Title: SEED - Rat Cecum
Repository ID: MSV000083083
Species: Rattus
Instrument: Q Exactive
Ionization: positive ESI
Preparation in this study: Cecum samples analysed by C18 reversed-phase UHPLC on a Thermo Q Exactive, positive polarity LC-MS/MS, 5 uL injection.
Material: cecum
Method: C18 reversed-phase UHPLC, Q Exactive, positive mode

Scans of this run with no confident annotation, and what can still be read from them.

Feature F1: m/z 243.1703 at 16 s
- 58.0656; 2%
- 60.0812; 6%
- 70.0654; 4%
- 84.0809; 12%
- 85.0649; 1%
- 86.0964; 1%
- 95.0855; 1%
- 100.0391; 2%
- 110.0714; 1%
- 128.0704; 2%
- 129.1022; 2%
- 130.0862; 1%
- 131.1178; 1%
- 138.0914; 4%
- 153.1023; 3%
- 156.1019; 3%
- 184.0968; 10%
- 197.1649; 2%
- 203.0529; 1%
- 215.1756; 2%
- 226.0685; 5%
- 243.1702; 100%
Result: Ion formula probably C12H23N2O3+.
Assigned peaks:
- 243.1702: C12H23N2O3+ (precursor)
- 215.1756: C11H23N2O2+ (CO lost)
- 197.1649: C11H21N2O+ (CH2O2 lost)
- 184.0968: C9H14NO3+ (C3H9N lost)
- 156.1019: C8H14NO2+ (C4H9NO lost)
- 153.1023: C8H13N2O+ (C4H10O2 lost)
- 138.0914: C8H12NO+
- 131.1178: C6H15N2O+
- 130.0862: C6H12NO2+
- 129.1022: C6H13N2O+
- 128.0704: C6H10NO2+
- 100.0391: C4H6NO2+
- 95.0855: C7H11+
- 86.0964: C5H12N+
- 85.0649: C5H9O+
- 84.0809: C5H10N+
- 70.0654: C4H8N+
- 60.0812: C3H10N+
- 58.0656: C3H8N+

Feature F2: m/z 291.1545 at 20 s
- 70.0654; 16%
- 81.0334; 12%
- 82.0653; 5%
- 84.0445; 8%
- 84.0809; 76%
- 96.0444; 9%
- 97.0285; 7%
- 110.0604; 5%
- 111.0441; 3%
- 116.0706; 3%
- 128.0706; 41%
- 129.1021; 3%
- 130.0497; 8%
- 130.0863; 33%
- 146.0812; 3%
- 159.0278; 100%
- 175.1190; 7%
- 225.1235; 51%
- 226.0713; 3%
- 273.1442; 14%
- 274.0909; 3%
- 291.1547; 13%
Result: Ion formula probably C12H23N2O6+.
Assigned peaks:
- 291.1547: C12H23N2O6+ (precursor)
- 273.1442: C12H21N2O5+ (H2O lost)
- 225.1235: C11H17N2O3+ (CH6O3 lost)
- 159.0278: C6H7O5+
- 130.0863: C6H12NO2+
- 130.0497: C5H8NO3+
- 128.0706: C6H10NO2+
- 110.0604: C6H8NO+
- 97.0285: C5H5O2+
- 96.0444: C5H6NO+
- 84.0809: C5H10N+
- 84.0445: C4H6NO+
- 82.0653: C5H8N+
- 81.0334: C5H5O+
- 70.0654: C4H8N+

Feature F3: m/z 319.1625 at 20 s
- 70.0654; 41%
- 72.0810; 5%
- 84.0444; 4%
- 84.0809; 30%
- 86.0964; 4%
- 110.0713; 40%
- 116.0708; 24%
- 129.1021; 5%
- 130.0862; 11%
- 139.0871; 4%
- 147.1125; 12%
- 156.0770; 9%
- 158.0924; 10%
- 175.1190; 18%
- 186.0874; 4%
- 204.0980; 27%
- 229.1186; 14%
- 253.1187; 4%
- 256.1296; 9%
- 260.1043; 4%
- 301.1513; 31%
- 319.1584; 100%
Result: Precursor loses H2O to 301.1513. Low-mass fragments fit 158.0924 C6H12N3O2+, 147.1125 C6H15N2O2+, 139.0871 C7H11N2O+, 130.0862 C6H12NO2+, 129.1021 C6H13N2O+, 116.0708 C5H10NO2+, 110.0713 C5H8N3+, 86.0964 C5H12N+, 84.0809 C5H10N+, 84.0444 C4H6NO+, 72.0810 C4H10N+, 70.0654 C4H8N+. Possible markers: 110.0713 (histidine immonium), 84.0809 (lysine or pipecolate immonium), 70.0654 (proline immonium).

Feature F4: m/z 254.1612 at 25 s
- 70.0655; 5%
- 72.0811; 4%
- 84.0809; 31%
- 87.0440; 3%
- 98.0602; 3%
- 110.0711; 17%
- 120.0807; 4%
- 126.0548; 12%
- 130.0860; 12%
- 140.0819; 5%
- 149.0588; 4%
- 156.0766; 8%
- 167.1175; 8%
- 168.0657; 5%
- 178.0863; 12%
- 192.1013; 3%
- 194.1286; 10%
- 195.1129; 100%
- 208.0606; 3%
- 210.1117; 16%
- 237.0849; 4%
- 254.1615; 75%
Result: Ion formula probably C11H20N5O2+.
Assigned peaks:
- 254.1615: C11H20N5O2+ (precursor)
- 210.1117: C9H14N4O2+•
- 195.1129: C10H15N2O2+ (CH5N3 lost)
- 194.1286: C10H16N3O+ (CH4N2O lost)
- 167.1175: C9H15N2O+ (C2H5N3O lost)
- 156.0766: C6H10N3O2+ (C5H10N2 lost)
- 140.0819: C6H10N3O+
- 130.0860: C6H12NO2+
- 126.0548: C6H8NO2+
- 120.0807: C8H10N+
- 110.0711: C5H8N3+
- 84.0809: C5H10N+
- 72.0811: C4H10N+
- 70.0655: C4H8N+
Possible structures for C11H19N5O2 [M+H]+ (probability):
- Verpacamide A, NC(N)=NCCCC1NC(=O)C2CCCN2C1=O: 40%
- none of these: 60%

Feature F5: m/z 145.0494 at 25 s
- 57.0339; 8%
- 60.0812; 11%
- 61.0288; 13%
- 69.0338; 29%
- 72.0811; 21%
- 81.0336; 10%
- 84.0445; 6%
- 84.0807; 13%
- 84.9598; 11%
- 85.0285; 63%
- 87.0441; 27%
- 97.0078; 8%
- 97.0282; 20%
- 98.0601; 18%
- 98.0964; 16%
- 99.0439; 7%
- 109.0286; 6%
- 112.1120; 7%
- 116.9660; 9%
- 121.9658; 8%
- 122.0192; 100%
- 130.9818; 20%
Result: Precursor loses C2H4O2 to 85.0285. Low-mass fragments fit 99.0439 C5H7O2+, 97.0282 C5H5O2+, 87.0441 C4H7O2+, 85.0285 C4H5O2+, 84.0445 C4H6NO+, 81.0336 C5H5O+, 69.0338 C4H5O+, 61.0288 C2H5O2+, 57.0339 C3H5O+. Possible markers: 85.0285 (the acylcarnitine marker).

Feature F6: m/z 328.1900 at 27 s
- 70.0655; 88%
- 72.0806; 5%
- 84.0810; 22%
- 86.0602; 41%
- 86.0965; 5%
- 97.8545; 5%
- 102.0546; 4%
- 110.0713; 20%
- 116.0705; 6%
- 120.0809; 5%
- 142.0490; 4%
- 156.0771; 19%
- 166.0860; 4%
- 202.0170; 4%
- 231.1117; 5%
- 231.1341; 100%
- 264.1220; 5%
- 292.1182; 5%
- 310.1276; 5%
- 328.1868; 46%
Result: Low-mass fragments fit 116.0705 C5H10NO2+, 110.0713 C5H8N3+, 86.0602 C4H8NO+, 84.0810 C5H10N+, 72.0806 C4H10N+, 70.0655 C4H8N+. Possible markers: 110.0713 (histidine immonium), 84.0810 (lysine or pipecolate immonium), 70.0655 (proline immonium).

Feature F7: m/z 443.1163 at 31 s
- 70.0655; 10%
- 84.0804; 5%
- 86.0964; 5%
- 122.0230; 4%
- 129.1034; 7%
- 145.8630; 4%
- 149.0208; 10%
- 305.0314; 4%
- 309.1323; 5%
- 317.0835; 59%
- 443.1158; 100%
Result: Low-mass fragments fit 86.0964 C5H12N+, 84.0804 C5H10N+, 70.0655 C4H8N+. Possible markers: 70.0655 (proline immonium).

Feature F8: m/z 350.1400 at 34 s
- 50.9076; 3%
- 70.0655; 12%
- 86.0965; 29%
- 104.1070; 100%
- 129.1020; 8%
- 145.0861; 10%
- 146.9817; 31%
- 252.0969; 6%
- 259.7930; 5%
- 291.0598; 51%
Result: Low-mass fragments fit 145.0861 C7H13O3+, 129.1020 C6H13N2O+, 104.1070 C5H14NO+, 86.0965 C5H12N+, 70.0655 C4H8N+. Possible markers: 104.1070 (choline), 86.0965 (leucine or isoleucine immonium).

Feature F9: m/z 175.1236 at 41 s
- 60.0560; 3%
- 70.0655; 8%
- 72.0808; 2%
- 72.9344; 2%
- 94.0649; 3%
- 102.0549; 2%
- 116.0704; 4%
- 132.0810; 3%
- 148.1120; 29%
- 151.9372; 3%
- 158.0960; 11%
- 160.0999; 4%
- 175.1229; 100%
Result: Ion C11H15N2+, likely [M+H]+ of C11H14N2; structure open.
Assigned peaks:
- 175.1229: C11H15N2+ (precursor)
- 160.0999: C10H12N2+•
- 158.0960: C11H12N+ (NH3 lost)
- 148.1120: C10H14N+ (HCN lost)
- 132.0810: C9H10N+ (C2H5N lost)
- 94.0649: C6H8N+ (C5H7N lost)
- 72.0808: C4H10N+
- 70.0655: C4H8N+

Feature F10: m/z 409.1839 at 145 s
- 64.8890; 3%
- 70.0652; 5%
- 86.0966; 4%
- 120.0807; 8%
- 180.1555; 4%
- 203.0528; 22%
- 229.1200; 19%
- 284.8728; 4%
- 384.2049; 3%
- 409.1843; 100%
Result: Precursor loses C6H12O6 to 229.1200. Low-mass fragments fit 120.0807 C8H10N+, 86.0966 C5H12N+, 70.0652 C4H8N+. Possible markers: 120.0807 (phenylalanine immonium), 86.0966 (leucine or isoleucine immonium), 70.0652 (proline immonium).

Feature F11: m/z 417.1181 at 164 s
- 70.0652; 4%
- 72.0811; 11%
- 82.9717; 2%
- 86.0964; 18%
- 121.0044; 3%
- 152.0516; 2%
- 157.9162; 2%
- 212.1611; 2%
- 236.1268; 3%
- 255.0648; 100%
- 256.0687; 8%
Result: Precursor loses C6H10O5 to 255.0648. Low-mass fragments fit 86.0964 C5H12N+, 72.0811 C4H10N+. Possible markers: 86.0964 (leucine or isoleucine immonium).

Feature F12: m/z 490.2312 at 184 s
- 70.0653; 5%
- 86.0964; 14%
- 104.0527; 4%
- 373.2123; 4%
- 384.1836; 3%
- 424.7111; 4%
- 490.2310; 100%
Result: Tentatively COc1cc(C=CC(=O)NCCCCNCCCNC(=O)C=Cc2ccc(O)cc2)ccc1O or a related isomer (C26H33N3O5, [M+Na]+). This ion alone may not settle the call.
Assigned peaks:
- 490.2310: C26H33N3NaO5+ (precursor)
- 384.1836: C25H24N2O2+•
- 86.0964: C5H12N+
- 70.0653: C4H8N+

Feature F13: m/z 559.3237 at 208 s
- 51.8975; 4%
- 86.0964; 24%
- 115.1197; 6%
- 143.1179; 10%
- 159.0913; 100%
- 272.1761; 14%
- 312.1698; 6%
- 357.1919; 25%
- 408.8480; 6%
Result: Ion formula probably C28H43N6O6+.
Assigned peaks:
- 357.1919: C19H25N4O3+
- 312.1698: C18H22N3O2+
- 272.1761: C16H22N3O+
- 159.0913: C10H11N2+
- 143.1179: C7H15N2O+
- 86.0964: C5H12N+

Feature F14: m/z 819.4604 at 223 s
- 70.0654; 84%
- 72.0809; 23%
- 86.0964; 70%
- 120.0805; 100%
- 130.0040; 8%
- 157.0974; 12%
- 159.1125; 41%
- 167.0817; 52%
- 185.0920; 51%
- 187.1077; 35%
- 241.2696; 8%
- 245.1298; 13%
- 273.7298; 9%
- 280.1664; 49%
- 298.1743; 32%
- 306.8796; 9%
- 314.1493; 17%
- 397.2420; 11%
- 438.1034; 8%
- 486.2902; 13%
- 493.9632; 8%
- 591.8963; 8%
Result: Low-mass fragments fit 167.0817 C8H11N2O2+, 159.1125 C7H15N2O2+, 157.0974 C7H13N2O2+, 120.0805 C8H10N+, 86.0964 C5H12N+, 72.0809 C4H10N+, 70.0654 C4H8N+. Possible markers: 120.0805 (phenylalanine immonium), 86.0964 (leucine or isoleucine immonium), 70.0654 (proline immonium).
